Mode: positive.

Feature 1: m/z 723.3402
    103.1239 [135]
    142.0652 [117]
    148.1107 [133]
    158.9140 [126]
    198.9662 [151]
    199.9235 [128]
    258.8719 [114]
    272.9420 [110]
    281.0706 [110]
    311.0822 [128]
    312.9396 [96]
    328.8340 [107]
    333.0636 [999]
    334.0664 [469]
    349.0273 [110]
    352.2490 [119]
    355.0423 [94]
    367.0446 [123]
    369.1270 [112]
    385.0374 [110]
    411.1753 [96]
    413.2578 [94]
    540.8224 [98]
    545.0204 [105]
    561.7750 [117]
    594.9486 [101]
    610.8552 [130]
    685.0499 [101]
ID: By mass alone: 142.0652 C10H8N+, 103.1239 C5H15N2+. RT = 4.4 min

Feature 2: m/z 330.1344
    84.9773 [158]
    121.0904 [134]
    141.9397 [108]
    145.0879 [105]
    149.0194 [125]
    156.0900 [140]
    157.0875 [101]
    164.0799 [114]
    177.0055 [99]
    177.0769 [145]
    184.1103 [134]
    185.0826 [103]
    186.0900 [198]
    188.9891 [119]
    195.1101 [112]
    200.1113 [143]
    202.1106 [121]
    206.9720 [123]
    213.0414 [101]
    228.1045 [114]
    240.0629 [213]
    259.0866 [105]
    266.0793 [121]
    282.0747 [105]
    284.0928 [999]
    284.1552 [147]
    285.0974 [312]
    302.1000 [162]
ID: Likely formula C18H19NO5 ([M+H]+, ion C18H20NO5+). RT = 4.9 min

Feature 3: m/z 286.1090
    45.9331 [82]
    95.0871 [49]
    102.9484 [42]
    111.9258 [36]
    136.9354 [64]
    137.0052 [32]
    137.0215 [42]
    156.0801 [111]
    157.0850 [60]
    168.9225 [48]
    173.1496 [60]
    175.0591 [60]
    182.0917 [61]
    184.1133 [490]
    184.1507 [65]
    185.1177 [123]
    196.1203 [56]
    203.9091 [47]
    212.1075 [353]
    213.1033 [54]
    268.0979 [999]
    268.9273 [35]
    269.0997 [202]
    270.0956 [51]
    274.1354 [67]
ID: [M+H]+ of C16H15NO4, probably Coumarin 343, O=C(O)c1cc2cc3c4c(c2oc1=O)CCCN4CCC3. Likely class: Coumarins and derivatives. A better scan would help confirm this. RT = 5.5 min.
Ranked candidates for C16H15NO4 [M+H]+: Coumarin 343, O=C(O)c1cc2cc3c4c(c2oc1=O)CCCN4CCC3: 0.79; not listed: 0.21
Peak formulas, by exact mass: 156.0801 = C11H10N+ (C5H6O4 lost); 184.1133 = C13H14N+ (C3H2O4 lost); 212.1075 = C14H14NO+ (C2H2O3 lost); 268.0979 = C16H14NO3+ (H2O lost)

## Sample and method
Acquired on: maXis
Preparation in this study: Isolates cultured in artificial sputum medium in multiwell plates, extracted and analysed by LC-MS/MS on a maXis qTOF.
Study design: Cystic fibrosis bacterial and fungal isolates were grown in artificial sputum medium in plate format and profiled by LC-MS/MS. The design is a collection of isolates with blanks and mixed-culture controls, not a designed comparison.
Sample: run type: pooled QC
Data set: CF Strains ASM Media
